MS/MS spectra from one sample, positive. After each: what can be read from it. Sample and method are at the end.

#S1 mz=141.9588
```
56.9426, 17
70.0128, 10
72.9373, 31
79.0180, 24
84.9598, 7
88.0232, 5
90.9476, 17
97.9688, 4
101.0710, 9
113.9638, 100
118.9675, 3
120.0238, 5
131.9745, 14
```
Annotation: Likely inorganic or metal-containing ion. Observed at 4.2 min.

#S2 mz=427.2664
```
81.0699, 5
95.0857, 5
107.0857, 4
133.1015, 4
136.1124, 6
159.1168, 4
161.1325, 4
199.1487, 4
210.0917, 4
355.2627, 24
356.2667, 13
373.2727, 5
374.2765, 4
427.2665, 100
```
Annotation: Small ions: 161.1325 C12H17+, 159.1168 C12H15+, 136.1124 C9H14N+, 133.1015 C10H13+, 107.0857 C8H11+, 95.0857 C7H11+, 81.0699 C6H9+. Observed at 3.9 min.

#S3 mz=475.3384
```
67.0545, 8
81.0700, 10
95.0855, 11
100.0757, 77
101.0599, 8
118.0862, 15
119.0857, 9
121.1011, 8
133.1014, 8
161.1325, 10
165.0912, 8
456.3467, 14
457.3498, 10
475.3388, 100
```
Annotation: Tentative composition C27H48NaO5+. This ion alone may not settle the call. Some main peaks are unassigned, so the spectrum may be mixed. Observed at 4.3 min.

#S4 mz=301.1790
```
67.0545, 23 C5H7+
69.0701, 21 C5H9+
81.0700, 49 C6H9+
83.0856, 19 C6H11+
95.0855, 60 C7H11+
107.0856, 16 C8H11+ loss of C11H14O3
109.1012, 48 C8H13+ loss of C11H12O3
119.0857, 16 C9H11+ loss of C10H14O3
123.1169, 16 C9H15+ loss of C10H10O3
133.1013, 21 C10H13+ loss of C9H12O3
165.1638, 100 C12H21+ loss of C7H4O3
189.1640, 63 C14H21+ loss of C5H4O3
207.1745, 33
285.1880, 20
```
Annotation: Tentative composition C19H25O3+. This ion alone may not settle the call. Observed at 4.4 min.

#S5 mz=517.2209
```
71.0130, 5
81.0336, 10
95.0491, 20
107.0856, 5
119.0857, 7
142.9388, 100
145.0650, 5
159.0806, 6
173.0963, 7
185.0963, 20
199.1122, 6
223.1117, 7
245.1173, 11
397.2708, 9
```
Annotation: Small ions: 119.0857 C9H11+, 95.0491 C6H7O+, 81.0336 C5H5O+. Observed at 4.0 min.

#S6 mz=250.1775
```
54.9621, 3
56.0781, 2
57.0703, 4 C4H9+ loss of C9H16NNaO2
59.0495, 25 C3H7O+ loss of C10H18NNaO
60.0529, 3
91.8913, 7
95.0853, 3 C7H11+ loss of C6H14NNaO2
121.1010, 4 C9H13+ loss of C4H12NNaO2
233.1169, 4
241.8584, 4
250.1775, 100 precursor
```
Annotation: Tentatively 13-aminotridec-8-enoic acid, NCCCCC=CCCCCCCC(=O)O or a related isomer (C13H25NO2, [M+Na]+). Class: Fatty Acyls. This ion alone may not settle the call. Observed at 4.1 min.

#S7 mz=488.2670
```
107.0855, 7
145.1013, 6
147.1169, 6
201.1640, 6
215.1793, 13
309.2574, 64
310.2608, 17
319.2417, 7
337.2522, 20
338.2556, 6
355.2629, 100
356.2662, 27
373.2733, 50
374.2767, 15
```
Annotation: Likely formula C24H38O7S ([M+NH4]+, ion C24H42NO7S+). Some main peaks are unassigned, so the spectrum may be mixed. Observed at 4.1 min.

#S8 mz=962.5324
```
81.0700, 3
135.1171, 4
175.1482, 4
189.1638, 3
195.1383, 5 C12H19O2+
215.1795, 4 C16H23+
243.2107, 5 C18H27+
321.2574, 4
339.2680, 16 C24H35O+
340.2715, 4
357.2787, 100 C24H37O2+
358.2820, 24
375.2889, 3
392.3158, 13 C24H42NO3+
```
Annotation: [2M+NH4]+ of C24H40O7S; probably CC(CCC(=O)O)C1CCC2C3CCC4CC(OS(=O)(=O)O)CCC4(C)C3CC(O)C12C or a near isomer. Class: Steroids and steroid derivatives. This ion alone may not settle the call. Observed at 4.3 min.

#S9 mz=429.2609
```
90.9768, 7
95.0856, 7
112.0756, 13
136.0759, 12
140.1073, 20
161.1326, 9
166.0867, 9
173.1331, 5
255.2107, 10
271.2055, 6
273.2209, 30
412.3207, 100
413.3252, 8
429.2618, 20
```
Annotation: Tentative composition C24H38NaO5+. A better scan would help confirm this. Some main peaks are unassigned, so the spectrum may be mixed. Observed at 3.8 min.

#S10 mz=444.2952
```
67.0545, 9 C5H7+
81.0699, 11 C6H9+
84.0444, 38 C4H6NO+
84.0808, 11 C5H10N+
93.0699, 6 C7H9+
95.0855, 15 C7H11+
102.0550, 18 C4H8NO2+
109.1013, 12 C8H13+
123.1167, 7 C9H15+
130.0501, 100 C5H8NO3+
142.9392, 6
148.0605, 82 C5H10NO4+
157.1012, 7 C12H13+
279.2303, 6
```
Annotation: Tentatively 2-(17-carboxyheptadecanoylamino)pentanedioic acid, O=C(O)CCCCCCCCCCCCCCCCC(=O)NC(CCC(=O)O)C(=O)O or a related isomer (C23H41NO7, [M+H]+). Observed at 4.1 min.
Candidates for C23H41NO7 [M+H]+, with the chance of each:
2-(17-carboxyheptadecanoylamino)pentanedioic acid, O=C(O)CCCCCCCCCCCCCCCCC(=O)NC(CCC(=O)O)C(=O)O: 17%
O=C(O)CCC(NC(=O)CCCCCCCC1OC1CCCCCCCCO)C(=O)O (in silico): 5%
CCCCCCC(O)CC1OC1CCCCCCCC(=O)NC(CCC(=O)O)C(=O)O (in silico): 4%
not listed: 74%

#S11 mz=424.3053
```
81.0700, 11 C6H9+
227.1428, 12 C16H19O+ loss of C8H23NO4
235.1478, 16
245.1535, 15
253.1585, 17
271.1692, 28
317.2261, 18
335.2367, 41 C24H31O+ loss of H11NO4
336.2397, 11
353.2474, 100 C24H33O2+ loss of H9NO3
354.2505, 32
371.2581, 33 C24H35O3+ loss of 2 H2O + NH3
372.2613, 12
389.2684, 25 C24H37O4+ loss of H2O + NH3
```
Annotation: [M+NH4]+ of C24H38O5; best candidate, uncertain: 7-Ketodeoxycholic acid, CC(CCC(=O)O)C1CCC2C3C(=O)CC4CC(O)CCC4(C)C3CC(O)C12C. Class: Steroids and steroid derivatives. Observed at 4.0 min.
Candidates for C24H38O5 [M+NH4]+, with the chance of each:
7-Ketodeoxycholic acid, CC(CCC(=O)O)C1CCC2C3C(=O)CC4CC(O)CCC4(C)C3CC(O)C12C: 66%
not listed: 34%

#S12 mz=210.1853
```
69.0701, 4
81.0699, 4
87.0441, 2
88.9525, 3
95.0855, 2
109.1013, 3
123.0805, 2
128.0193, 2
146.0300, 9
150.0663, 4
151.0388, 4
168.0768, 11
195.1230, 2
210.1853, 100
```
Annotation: Composition C13H24NO+; not identified further. This ion alone may not settle the call. Observed at 4.3 min.

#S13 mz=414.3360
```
81.0700, 6 C6H9+
91.8920, 7
93.0700, 6 C7H9+
95.0854, 10 C7H11+
109.1014, 10 C8H13+
117.0700, 6 C9H9+
119.0855, 8 C9H11+
161.1326, 15 C12H17+
183.2257, 6
255.2105, 8 C19H27+ loss of C8H17NO2
271.2055, 7 C19H27O+ loss of C8H17NO
299.0672, 7
397.2700, 6
414.3363, 100 precursor
```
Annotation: Tentative composition C27H44NO2+. Observed at 4.2 min.

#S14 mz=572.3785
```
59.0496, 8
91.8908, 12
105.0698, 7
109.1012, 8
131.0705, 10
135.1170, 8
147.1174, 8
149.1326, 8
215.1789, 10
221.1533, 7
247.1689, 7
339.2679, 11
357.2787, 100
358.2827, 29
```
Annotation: Likely formula C30H50O9 ([M+NH4]+, ion C30H54NO9+). Some main peaks are unassigned, so the spectrum may be mixed. Observed at 4.3 min.

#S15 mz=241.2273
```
55.0547, 4 C4H7+ loss of C10H22N2O
61.0400, 17
69.0701, 12 C5H9+ loss of C9H20N2O
71.0858, 3
73.0398, 93 C2H5N2O+ loss of C12H24
83.0856, 10 C6H11+ loss of C8H18N2O
97.1011, 7 C7H13+ loss of C7H16N2O
111.1169, 6 C8H15+ loss of C6H14N2O
159.9691, 4
198.2217, 5 C13H28N+ loss of HNCO
241.2272, 100 precursor
```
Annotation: Likely formula C14H28N2O ([M+H]+, ion C14H29N2O+). Observed at 4.2 min.
Candidates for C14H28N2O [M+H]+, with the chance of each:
4-undecylimidazolidin-2-one, CCCCCCCCCCCC1CNC(=O)N1: 8%
5,5-dipentyl-1,3-diazinan-2-one, CCCCCC1(CCCCC)CNC(=O)NC1: 7%
4,5,6-tri(propan-2-yl)-1,3-diazepan-2-one, CC(C)C1CNC(=O)NC(C(C)C)C1C(C)C: 4%
CCCCCC1(CCCCC)CCNC(=O)N1 (in silico): 3%
not listed: 78%

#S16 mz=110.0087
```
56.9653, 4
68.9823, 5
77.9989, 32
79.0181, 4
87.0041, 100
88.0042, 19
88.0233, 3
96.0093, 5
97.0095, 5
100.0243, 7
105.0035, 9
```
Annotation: Probably not a sample metabolite as such: magnesium adduct ion, MgC3H4NO2+. Observed at 4.2 min.

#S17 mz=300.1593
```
69.0701, 22 C5H9+
84.0808, 15 C5H10N+
86.0964, 35 C5H12N+
112.0758, 100 C6H10NO+ loss of C12H12O2
123.0441, 13 C7H7O2+ loss of C11H15NO
141.0701, 16 C11H9+ loss of C7H13NO3
149.0598, 11 C9H9O2+ loss of C9H13NO
169.0648, 61 C12H9O+ loss of C6H13NO2
173.0597, 12 C11H9O2+ loss of C7H13NO
187.0755, 20 C12H11O2+ loss of C6H11NO
197.0601, 22 C13H9O2+ loss of C5H13NO
215.0704, 88 C13H11O3+ loss of C5H11N
216.0735, 12
300.1592, 43 precursor
```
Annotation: [M+H]+ of C18H21NO3; best candidate, uncertain: O=C(C=CC=CC=Cc1ccc(O)c(O)c1)N1CCCCC1. Observed at 4.0 min.
Candidates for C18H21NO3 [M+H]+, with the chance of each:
O=C(C=CC=CC=Cc1ccc(O)c(O)c1)N1CCCCC1: 56%
not listed: 44%

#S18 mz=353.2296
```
57.0703, 12 C4H9+
81.0699, 9 C6H9+
89.0598, 34
90.9767, 9
91.8902, 6
107.0859, 8 C8H11+
123.0805, 9 C8H11O+
133.0858, 11
133.1015, 10 C10H13+
199.9079, 7
258.8621, 6
308.9005, 12
335.2194, 7 C18H32NaO4+ loss of H2O
353.2294, 100 precursor
```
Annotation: Tentative composition C18H34NaO5+. A better scan would help confirm this. Observed at 4.4 min.

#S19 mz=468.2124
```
81.0700, 24 C6H9+
95.0855, 22 C7H11+
98.9842, 24
109.1013, 26 C8H13+
119.0858, 17 C9H11+
145.1013, 19 C11H13+
271.1076, 20 C15H15N2O3+ loss of C10H15NO3
287.1388, 22 C16H19N2O3+ loss of C9H11NO3
343.1288, 29 C18H19N2O5+ loss of C7H11NO
371.2579, 20
397.3101, 25
408.1919, 54 C23H26N3O4+ loss of C2H4O2
415.3201, 40
468.2128, 100 precursor
```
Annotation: Likely formula C25H29N3O6 ([M+H]+, ion C25H30N3O6+). Class: Tetrapyrroles and derivatives. A better scan would help confirm this. Observed at 3.9 min.

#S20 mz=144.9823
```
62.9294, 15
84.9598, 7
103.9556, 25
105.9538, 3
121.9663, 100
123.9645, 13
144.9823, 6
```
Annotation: Likely inorganic or metal-containing ion. Observed at 4.1 min.

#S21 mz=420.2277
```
69.0701, 4
90.9767, 3
124.0756, 4
130.0653, 30 C9H8N+
166.0862, 57 C9H12NO2+
167.0896, 7
180.1019, 21 C10H14NO2+
291.1702, 12 C16H23N2O3+ loss of C9H7N
295.1439, 100 C18H19N2O2+ loss of C7H11NO
296.1472, 21
299.1389, 8 C17H19N2O3+ loss of C8H11N
303.1703, 8 C17H23N2O3+ loss of C8H7N
```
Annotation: Tentative composition C25H30N3O3+. Observed at 4.2 min.

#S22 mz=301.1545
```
81.0700, 9 C6H9+
89.0599, 16
97.0650, 11 C6H9O+
99.0441, 21 C5H7O2+
107.0856, 8 C8H11+ loss of C9H10N2O3
121.1015, 16 C9H13+ loss of C8H8N2O3
123.0808, 9 C8H11O+ loss of C9H10N2O2
151.1119, 8 C10H15O+ loss of C7H6N2O2
180.1020, 27 C10H14NO2+ loss of C7H7NO
231.1747, 9
249.1849, 50
273.1600, 14 C16H21N2O2+ loss of CO
286.0477, 14
301.1547, 100 precursor
```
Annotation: Tentative composition C17H21N2O3+. A better scan would help confirm this. Observed at 3.9 min.

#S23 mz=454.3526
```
81.0700, 25 C6H9+
95.0855, 52 C7H11+
145.1013, 38 C11H13+
199.1485, 24 C15H19+
239.1791, 32 C18H23+
251.1793, 69
257.1894, 24
283.2055, 60
343.2627, 23 C23H35O2+ loss of C3H13NO3
347.2728, 47
365.2838, 100 C26H37O+ loss of H11NO4
366.2872, 39
383.2943, 85 C26H39O2+ loss of H9NO3
401.3050, 69 C26H41O3+ loss of 2 H2O + NH3
```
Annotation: Likely formula C26H44O5 ([M+NH4]+, ion C26H48NO5+). Class: Steroids and steroid derivatives. Observed at 3.9 min.

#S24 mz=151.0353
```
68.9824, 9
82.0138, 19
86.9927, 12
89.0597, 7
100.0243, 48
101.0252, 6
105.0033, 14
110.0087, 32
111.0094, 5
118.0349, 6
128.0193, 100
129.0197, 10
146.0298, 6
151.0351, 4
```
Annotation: Probably not a sample metabolite as such: magnesium adduct ion, MgC5H7N2O2+. Observed at 4.2 min.

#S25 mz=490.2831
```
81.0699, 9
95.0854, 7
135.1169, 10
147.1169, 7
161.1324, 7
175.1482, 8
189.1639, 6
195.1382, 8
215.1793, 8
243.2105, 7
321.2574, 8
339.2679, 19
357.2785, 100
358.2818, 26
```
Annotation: Composition C24H44NO7S+; not identified further. Some main peaks are unassigned, so the spectrum may be mixed. Observed at 4.3 min.

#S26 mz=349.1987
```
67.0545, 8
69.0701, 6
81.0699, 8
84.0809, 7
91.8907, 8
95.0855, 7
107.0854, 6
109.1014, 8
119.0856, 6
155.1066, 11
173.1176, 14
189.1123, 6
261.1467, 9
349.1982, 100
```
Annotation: Small ions: 173.1176 C9H17O3+, 155.1066 C9H15O2+, 119.0856 C9H11+, 109.1014 C8H13+, 107.0854 C8H11+, 95.0855 C7H11+, 84.0809 C5H10N+, 81.0699 C6H9+, 69.0701 C5H9+, 67.0545 C5H7+. Observed at 4.0 min.

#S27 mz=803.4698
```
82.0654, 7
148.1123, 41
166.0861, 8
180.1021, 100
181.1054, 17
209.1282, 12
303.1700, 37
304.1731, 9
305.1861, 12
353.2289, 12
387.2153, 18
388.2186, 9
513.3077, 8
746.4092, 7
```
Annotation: Small ions: 148.1123 C10H14N+, 82.0654 C5H8N+. Observed at 3.9 min.

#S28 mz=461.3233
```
69.9037, 4
81.0701, 7 C6H9+
93.0701, 8 C7H9+
107.0853, 6 C8H11+
109.1011, 12 C8H13+
121.1013, 4 C9H13+
133.1017, 5 C10H13+
208.7948, 6
221.1538, 5 C14H21O2+
461.3232, 100 precursor
```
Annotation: Tentatively CC(CCC(O)CCO)C1CCC2C3C(O)CC4CC(O)CCC4(C)C3CC(O)C12C or a related isomer (C26H46O5, [M+Na]+). This ion alone may not settle the call. Observed at 4.2 min.

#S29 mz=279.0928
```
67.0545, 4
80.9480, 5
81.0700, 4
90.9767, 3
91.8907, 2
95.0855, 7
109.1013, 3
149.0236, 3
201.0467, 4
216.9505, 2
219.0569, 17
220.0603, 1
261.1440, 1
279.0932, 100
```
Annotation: Tentative composition C18H16OP+. A better scan would help confirm this. Observed at 4.2 min.

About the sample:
Source: Homo sapiens
Mass spectrometer: Q Exactive
Preparation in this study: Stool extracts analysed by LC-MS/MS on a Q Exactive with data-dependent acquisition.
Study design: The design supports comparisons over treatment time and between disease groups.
Material: feces
Time: week 4
Clinical group: Crohn's disease
Study: Untargeted Metabolomics Samples UCSD
Accession: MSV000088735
